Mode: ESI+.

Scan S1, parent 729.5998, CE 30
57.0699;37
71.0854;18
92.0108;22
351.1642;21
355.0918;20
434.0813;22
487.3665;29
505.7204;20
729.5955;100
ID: Tentative composition C44H82NaO6+. This ion alone may not settle the call. It comes off at 23.4 min.

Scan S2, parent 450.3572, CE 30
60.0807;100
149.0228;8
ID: Composition C27H48NO4+; not identified further. This scan alone may not settle the call. It comes off at 23.4 min.
Annotated peaks: 60.0807 = C3H10N+; 149.0228 = C8H5O3+

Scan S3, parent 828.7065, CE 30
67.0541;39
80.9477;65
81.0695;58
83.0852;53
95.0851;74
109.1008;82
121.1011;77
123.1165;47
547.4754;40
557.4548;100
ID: Tentative composition C52H94NO6+. It comes off at 23.4 min.
Annotated peaks: 67.0541 = C5H7+; 81.0695 = C6H9+; 83.0852 = C6H11+; 95.0851 = C7H11+; 109.1008 = C8H13+; 121.1011 = C9H13+; 123.1165 = C9H15+; 557.4548 = C36H61O4+

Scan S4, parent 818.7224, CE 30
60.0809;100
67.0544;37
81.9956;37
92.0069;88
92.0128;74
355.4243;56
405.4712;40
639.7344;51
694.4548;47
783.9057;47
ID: Tentative composition C51H96NO6+. It comes off at 23.4 min.

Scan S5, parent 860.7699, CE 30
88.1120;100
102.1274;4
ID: Tentative composition C54H102NO6+. It comes off at 23.4 min.

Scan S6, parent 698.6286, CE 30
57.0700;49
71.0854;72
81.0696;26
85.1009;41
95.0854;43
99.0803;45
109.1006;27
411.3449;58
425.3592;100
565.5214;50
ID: Composition C42H84NO6+; not identified further. It comes off at 23.5 min.
Annotated peaks: 57.0700 = C4H9+; 71.0854 = C5H11+; 81.0696 = C6H9+; 85.1009 = C6H13+; 95.0854 = C7H11+; 99.0803 = C6H11O+; 109.1006 = C8H13+; 411.3449 = C25H47O4+; 565.5214 = C39H67NO+•

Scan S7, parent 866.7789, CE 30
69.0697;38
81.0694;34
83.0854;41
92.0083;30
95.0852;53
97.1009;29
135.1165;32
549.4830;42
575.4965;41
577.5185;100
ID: Tentative composition C53H104NO7+. It comes off at 23.5 min.
Annotated peaks: 69.0697 = C5H9+; 81.0694 = C6H9+; 83.0854 = C6H11+; 95.0852 = C7H11+; 97.1009 = C7H13+; 135.1165 = C10H15+; 577.5185 = C37H69O4+

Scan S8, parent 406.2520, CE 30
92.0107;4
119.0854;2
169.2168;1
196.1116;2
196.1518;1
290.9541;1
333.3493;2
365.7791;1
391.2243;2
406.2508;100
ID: Tentative composition C30H32N+. It comes off at 23.5 min.

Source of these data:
Species: Mus musculus
MS platform: Thermo Q Exactive Orbitrap
Genotype: wild type
Strain: 3T3-L1
Dose: 100 uM
Time: 96 h
Material: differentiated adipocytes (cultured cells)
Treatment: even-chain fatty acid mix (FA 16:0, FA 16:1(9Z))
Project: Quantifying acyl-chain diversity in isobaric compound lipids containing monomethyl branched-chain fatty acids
